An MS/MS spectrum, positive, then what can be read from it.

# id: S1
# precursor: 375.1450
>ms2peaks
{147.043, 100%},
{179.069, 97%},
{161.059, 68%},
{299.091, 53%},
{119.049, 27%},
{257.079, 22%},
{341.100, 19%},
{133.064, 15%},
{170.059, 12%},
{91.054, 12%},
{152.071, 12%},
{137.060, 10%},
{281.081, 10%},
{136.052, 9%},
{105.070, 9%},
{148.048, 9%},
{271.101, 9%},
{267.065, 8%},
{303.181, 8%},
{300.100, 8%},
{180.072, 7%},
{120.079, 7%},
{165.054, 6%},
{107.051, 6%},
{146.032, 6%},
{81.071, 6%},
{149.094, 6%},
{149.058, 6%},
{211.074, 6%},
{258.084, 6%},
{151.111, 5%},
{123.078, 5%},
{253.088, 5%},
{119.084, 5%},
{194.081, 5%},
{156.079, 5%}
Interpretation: Fragments with one fitting formula: 105.070 C8H9+, 91.054 C7H7+, 81.071 C6H9+. Candidate ion formulas, none certain: C21H19N4O3+ 0.09. It comes off at 226 s.

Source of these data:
Source: Mus musculus
MS platform: maXis
Preparation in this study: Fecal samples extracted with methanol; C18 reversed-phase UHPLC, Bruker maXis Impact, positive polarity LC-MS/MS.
Material: feces
Method: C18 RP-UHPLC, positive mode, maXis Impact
Extract: methanol
Data set: SEED Mouse Fecal
